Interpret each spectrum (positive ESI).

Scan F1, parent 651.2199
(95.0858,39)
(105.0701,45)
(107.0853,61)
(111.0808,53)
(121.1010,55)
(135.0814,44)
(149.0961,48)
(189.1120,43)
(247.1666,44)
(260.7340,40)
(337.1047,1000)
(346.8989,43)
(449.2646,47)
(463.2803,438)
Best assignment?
Assigned ions: 337.1047 C18H18NaO5+, 149.0961 C10H13O+, 111.0808 C7H11O+, 107.0853 C8H11+. Best ion formula, uncertain: C36H36NaO10+. Estimated probability 0.72. tR 5.4 min.

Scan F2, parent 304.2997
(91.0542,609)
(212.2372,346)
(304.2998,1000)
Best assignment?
Fragment formulas: 212.2372 C14H30N+, 91.0542 C7H7+. [M]+ of C21H38N: Benzododecinium, CCCCCCCCCCCC[N+](C)(C)Cc1ccccc1, or an isomer much like it. Likely class: Benzene and substituted derivatives. Estimated probability 0.97. tR 5.9 min.
Possible structures for C21H38N [M]+ (probability): Benzododecinium, CCCCCCCCCCCC[N+](C)(C)Cc1ccccc1, p=0.97 | not listed, p=0.03

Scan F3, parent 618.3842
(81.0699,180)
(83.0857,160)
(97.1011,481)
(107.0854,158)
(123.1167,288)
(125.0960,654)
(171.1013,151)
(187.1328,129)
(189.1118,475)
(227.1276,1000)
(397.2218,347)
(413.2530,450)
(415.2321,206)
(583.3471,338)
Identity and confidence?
Losses from the precursor: H2O + NH3 to 583.3471. Fragments: 227.1276 C12H19O4+, 189.1118 C9H17O4+, 97.1011 C7H13+. Best ion formula, uncertain: C31H56NO11+. tR 5.6 min.

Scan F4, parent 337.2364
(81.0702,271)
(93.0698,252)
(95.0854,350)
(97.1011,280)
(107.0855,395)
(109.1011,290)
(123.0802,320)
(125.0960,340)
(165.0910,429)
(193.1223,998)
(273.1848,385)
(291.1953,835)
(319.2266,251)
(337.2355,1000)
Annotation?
Losses from the precursor: H2O to 319.2266, C2H6O to 291.1953. Main product ions: 291.1953 C18H27O3+, 193.1223 C12H17O2+. The ion is C20H33O4+. Estimated probability 1.00. tR 5.5 min.

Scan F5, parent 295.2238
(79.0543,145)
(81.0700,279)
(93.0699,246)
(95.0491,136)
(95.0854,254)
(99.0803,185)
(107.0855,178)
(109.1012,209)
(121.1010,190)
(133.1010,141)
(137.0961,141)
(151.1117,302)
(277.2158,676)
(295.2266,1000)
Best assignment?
Fragments: 277.2158 C18H29O2+, 151.1117 C10H15O+, 109.1012 C8H13+, 95.0854 C7H11+, 93.0699 C7H9+, 81.0700 C6H9+. Best ion formula, uncertain: C18H31O3+. Estimated probability 0.80. tR 5.6 min.

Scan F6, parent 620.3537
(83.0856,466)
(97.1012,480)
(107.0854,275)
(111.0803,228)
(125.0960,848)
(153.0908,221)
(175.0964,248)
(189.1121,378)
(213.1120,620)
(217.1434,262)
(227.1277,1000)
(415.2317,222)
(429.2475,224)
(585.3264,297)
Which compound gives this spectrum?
Formula candidates: C32H50N3O9+ (95% of fragment height). Assuming C32H50N3O9+: peaks explained: 227.1277 C12H19O4+, 213.1120 C11H17O4+. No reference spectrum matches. tR 5.6 min.

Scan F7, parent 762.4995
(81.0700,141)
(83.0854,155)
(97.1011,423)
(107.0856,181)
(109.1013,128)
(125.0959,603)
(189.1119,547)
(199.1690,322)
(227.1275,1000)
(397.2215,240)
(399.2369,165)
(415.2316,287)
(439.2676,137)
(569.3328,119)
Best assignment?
Assigned ions: 227.1275 C12H19O4+, 189.1119 C9H17O4+, 97.1011 C7H13+. C39H72NO13+; most likely C39H68O13 as [M+NH4]+. No structure assigned. Estimated probability 0.74. tR 5.6 min.

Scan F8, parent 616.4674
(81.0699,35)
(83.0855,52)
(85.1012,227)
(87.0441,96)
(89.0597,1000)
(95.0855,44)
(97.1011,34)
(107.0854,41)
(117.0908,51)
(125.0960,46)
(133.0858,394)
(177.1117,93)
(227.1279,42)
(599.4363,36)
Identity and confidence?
Fragments with one fitting formula: 133.0858 C6H13O3+, 89.0597 C4H9O2+, 87.0441 C4H7O2+, 85.1012 C6H13+, 83.0855 C6H11+. No confident formula. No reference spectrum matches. tR 5.9 min.

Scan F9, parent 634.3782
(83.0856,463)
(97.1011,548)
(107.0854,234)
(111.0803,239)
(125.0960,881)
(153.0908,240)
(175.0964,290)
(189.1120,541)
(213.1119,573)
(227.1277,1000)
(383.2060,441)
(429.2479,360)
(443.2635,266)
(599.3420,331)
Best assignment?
Losses from the precursor: H2O + NH3 to 599.3420. Main product ions: 383.2060 C20H31O7+, 227.1277 C12H19O4+, 213.1119 C11H17O4+, 189.1120 C9H17O4+, 97.1011 C7H13+, 83.0856 C6H11+. C31H56NO12+; most likely C31H52O12 as [M+NH4]+. No structure assigned. Estimated probability 0.88. tR 5.8 min.

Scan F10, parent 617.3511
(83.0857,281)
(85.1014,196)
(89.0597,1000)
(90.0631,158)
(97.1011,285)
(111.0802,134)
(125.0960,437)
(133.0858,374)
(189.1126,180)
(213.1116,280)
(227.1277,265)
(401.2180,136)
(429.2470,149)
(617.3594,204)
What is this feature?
Peaks explained: 133.0858 C6H13O3+, 89.0597 C4H9O2+. Best ion formula, uncertain: C31H53O12+. tR 5.8 min.

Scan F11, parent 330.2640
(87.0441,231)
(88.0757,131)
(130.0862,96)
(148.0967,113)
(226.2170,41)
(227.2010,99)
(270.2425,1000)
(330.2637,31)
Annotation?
Losses from the precursor: C2H4O2 to 270.2425. Tentatively 2-[dodecanoyl(2-hydroxyethyl)amino]ethyl acetate, CCCCCCCCCCCC(=O)N(CCO)CCOC(C)=O or a related isomer (C18H35NO4, [M+H]+). Likely class: Fatty Acyls. Estimated probability 0.53. tR 5.8 min.
Possible structures for C18H35NO4 [M+H]+ (probability): 2-[dodecanoyl(2-hydroxyethyl)amino]ethyl acetate, CCCCCCCCCCCC(=O)N(CCO)CCOC(C)=O, p=0.53 | not listed, p=0.47

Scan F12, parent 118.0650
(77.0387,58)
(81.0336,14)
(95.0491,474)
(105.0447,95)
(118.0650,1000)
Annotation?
Best ion formula, uncertain: C8H8N+. tR 5.4 min.

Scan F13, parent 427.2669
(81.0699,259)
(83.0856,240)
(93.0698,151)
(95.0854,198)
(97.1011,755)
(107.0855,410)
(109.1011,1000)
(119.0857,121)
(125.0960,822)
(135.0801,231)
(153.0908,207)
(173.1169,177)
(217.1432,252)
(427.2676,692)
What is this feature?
Best ion formula, uncertain: C21H40NaO7+. Another ion of the same compound would help confirm this. Estimated probability 0.69. tR 5.6 min.

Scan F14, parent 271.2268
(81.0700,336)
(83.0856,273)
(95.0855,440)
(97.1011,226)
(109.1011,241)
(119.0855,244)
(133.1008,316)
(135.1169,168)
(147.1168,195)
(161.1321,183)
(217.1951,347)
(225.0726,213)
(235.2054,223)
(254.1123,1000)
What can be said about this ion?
Losses from the precursor: 2 H2O to 235.2054, 3 H2O to 217.1951. Fragments: 217.1951 C16H25+, 95.0855 C7H11+. C16H31O3+; most likely C16H30O3 as [M+H]+. No structure assigned. Estimated probability 0.86. tR 5.5 min.

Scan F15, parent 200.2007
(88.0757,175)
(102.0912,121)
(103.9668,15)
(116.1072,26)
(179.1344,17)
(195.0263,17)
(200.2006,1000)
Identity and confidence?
Assigned ions: 116.1072 C6H14NO+, 102.0912 C5H12NO+, 88.0757 C4H10NO+. Tentatively Dodecanamide, CCCCCCCCCCCC(N)=O or a related isomer (C12H25NO, [M+H]+). Estimated probability 0.59. tR 5.6 min.
Possible structures for C12H25NO [M+H]+ (probability): Dodecanamide, CCCCCCCCCCCC(N)=O, p=0.59 | not listed, p=0.41

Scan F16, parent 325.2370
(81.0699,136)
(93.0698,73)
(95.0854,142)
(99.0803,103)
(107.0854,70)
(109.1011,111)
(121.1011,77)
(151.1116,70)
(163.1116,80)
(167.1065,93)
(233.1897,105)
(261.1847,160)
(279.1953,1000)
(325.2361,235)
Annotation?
Losses from the precursor: C2H6O to 279.1953. Peaks explained: 279.1953 C17H27O3+, 261.1847 C17H25O2+. Tentatively the lipid FA 17:3;O2 ethyl ester (C19H32O4, [M+H]+). Estimated probability 0.57. tR 5.8 min.

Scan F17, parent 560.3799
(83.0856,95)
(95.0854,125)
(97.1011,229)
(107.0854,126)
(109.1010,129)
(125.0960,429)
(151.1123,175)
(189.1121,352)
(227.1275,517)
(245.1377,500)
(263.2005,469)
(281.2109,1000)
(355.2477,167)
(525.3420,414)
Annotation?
Losses from the precursor: H2O + NH3 to 525.3420. Best ion formula, uncertain: C29H54NO9+. tR 5.8 min.

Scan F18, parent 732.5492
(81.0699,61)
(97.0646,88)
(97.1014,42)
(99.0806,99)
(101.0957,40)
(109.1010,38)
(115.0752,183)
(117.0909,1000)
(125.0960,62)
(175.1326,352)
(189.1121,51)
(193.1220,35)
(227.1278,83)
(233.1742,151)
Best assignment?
Tentatively PPG (12), CC(O)COC(C)COC(C)COC(C)COC(C)COC(C)COC(C)COC(C)COC(C)COC(C)COC(C)COC(C)CO (C36H74O13, [M+NH4]+). A better scan would help confirm this. Estimated probability 0.55. tR 5.5 min.
Possible structures for C36H74O13 [M+NH4]+ (probability): PPG (12), CC(O)COC(C)COC(C)COC(C)COC(C)COC(C)COC(C)COC(C)COC(C)COC(C)COC(C)COC(C)CO, p=0.55 | OCCCOCCCOCCCOCCCOCCCOCCCOCCCOCCCOCCCOCCCOCCCOCCCO, p=0.04 | not listed, p=0.41

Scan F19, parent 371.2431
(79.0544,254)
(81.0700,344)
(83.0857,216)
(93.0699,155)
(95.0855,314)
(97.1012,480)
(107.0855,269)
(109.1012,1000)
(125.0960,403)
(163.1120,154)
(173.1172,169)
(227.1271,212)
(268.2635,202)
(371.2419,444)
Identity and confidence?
Main product ions: 109.1012 C8H13+, 97.1012 C7H13+, 81.0700 C6H9+. C20H35O6+; most likely C20H34O6 as [M+H]+. No structure assigned. Estimated probability 0.82. tR 5.4 min.
Possible structures for C20H34O6 [M+H]+ (probability): CCC1OC(=O)C(C)C(=O)C(C)C(O)C(C)CCC(=O)C(C)C(O)C1C, p=0.06 | CC1CCCC2(C)OC2CCOC(=O)CC(O)C(C)(C)C(=O)C(C)C1O, p=0.04 | CCC1OC(=O)C(C)C(O)C(C)C(=O)C(C)CC(C)C(=O)CC(O)C1C, p=0.03 | not listed, p=0.87

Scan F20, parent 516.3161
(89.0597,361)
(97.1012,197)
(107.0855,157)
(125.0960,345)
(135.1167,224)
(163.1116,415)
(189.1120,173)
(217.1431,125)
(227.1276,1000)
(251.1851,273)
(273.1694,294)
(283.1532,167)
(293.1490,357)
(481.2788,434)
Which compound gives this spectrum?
Losses from the precursor: H2O + NH3 to 481.2788. Formula candidates: C26H46NO9+ (94% of fragment height). Assuming C26H46NO9+: assigned ions: 481.2788 C26H41O8+, 273.1694 C14H25O5+, 251.1851 C12H27O5+, 227.1276 C12H19O4+, 163.1116 C11H15O+, 89.0597 C4H9O2+. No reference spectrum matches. tR 5.7 min.

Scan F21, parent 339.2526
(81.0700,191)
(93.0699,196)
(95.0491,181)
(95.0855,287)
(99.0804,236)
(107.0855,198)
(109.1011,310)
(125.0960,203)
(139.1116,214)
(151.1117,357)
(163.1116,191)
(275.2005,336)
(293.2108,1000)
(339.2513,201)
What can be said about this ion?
Losses from the precursor: C2H6O to 293.2108. Main product ions: 293.2108 C18H29O3+, 275.2005 C18H27O2+, 151.1117 C10H15O+, 109.1011 C8H13+, 99.0804 C6H11O+, 95.0855 C7H11+. Tentatively the lipid FA 18:3;O2 ethyl ester (C20H34O4, [M+H]+). Estimated probability 0.51. tR 5.5 min.

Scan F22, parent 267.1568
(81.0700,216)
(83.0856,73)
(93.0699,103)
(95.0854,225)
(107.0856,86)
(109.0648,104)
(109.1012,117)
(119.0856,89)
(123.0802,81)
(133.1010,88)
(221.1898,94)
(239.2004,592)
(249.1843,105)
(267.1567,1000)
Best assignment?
The ion is C13H24NaO4+. Likely class: Fatty Acyls. Another ion of the same compound would help confirm this. Estimated probability 0.98. tR 5.6 min.

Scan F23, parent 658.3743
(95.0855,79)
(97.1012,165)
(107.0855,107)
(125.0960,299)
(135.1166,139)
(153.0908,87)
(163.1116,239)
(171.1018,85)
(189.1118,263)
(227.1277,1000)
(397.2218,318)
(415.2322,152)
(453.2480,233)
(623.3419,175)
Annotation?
Fragments with one fitting formula: 171.1018 C9H15O3+, 163.1116 C11H15O+, 135.1166 C10H15+, 107.0855 C8H11+, 97.1012 C7H13+. No confident formula. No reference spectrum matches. tR 5.6 min.

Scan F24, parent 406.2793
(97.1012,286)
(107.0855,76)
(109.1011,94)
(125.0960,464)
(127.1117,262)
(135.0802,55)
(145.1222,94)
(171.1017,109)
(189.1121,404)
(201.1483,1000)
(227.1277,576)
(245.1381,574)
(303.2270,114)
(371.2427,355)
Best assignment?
Losses from the precursor: H2O + NH3 to 371.2427. Assigned ions: 371.2427 C20H35O6+, 245.1381 C12H21O5+, 201.1483 C11H21O3+, 189.1121 C9H17O4+, 127.1117 C8H15O+, 97.1012 C7H13+. Best ion formula, uncertain: C20H40NO7+. tR 5.4 min.

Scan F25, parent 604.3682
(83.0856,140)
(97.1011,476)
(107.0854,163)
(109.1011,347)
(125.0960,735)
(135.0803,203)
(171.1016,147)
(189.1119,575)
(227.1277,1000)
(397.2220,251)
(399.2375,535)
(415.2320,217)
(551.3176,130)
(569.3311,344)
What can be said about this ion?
Losses from the precursor: H2O + NH3 to 569.3311. Main product ions: 399.2375 C21H35O7+, 227.1277 C12H19O4+, 189.1119 C9H17O4+. Best ion formula, uncertain: C30H54NO11+. tR 5.5 min.

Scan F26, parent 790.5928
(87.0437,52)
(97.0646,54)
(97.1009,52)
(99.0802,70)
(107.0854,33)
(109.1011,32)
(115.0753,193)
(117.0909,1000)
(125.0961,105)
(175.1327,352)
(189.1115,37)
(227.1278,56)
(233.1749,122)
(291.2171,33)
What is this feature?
Fragments with one fitting formula: 117.0909 C6H13O2+, 115.0753 C6H11O2+, 99.0802 C6H11O+, 97.1009 C7H13+, 97.0646 C6H9O+. No confident formula. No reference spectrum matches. tR 5.8 min.

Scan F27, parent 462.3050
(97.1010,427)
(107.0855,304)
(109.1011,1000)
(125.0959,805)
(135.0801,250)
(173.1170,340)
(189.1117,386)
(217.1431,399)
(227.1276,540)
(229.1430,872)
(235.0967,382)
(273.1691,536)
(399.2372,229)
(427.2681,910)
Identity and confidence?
Losses from the precursor: H2O + NH3 to 427.2681. Peaks explained: 427.2681 C23H39O7+, 229.1430 C12H21O4+, 109.1011 C8H13+. C23H44NO8+; most likely C23H40O8 as [M+NH4]+. No structure assigned. Estimated probability 0.80. tR 5.5 min.

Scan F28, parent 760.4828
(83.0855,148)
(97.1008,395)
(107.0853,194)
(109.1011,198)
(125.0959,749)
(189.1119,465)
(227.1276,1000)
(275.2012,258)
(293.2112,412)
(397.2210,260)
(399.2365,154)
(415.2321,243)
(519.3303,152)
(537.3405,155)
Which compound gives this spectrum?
Fragment formulas: 227.1276 C12H19O4+, 189.1119 C9H17O4+. C39H70NO13+; most likely C39H66O13 as [M+NH4]+. No structure assigned. Estimated probability 0.86. tR 5.8 min.

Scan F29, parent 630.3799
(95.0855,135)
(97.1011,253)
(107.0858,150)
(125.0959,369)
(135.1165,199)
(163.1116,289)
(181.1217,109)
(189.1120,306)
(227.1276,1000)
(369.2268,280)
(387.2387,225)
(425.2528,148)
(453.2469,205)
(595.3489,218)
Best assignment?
Fragments with one fitting formula: 163.1116 C11H15O+, 135.1165 C10H15+, 107.0858 C8H11+, 97.1011 C7H13+, 95.0855 C7H11+. No confident formula. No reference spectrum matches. tR 5.5 min.

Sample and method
Organism listed for the study: Homo sapiens
Instrument: Q Exactive
Setting: house
Extract: ethanol
Material: surface swab
Project: Homechem LCMS data
Keywords: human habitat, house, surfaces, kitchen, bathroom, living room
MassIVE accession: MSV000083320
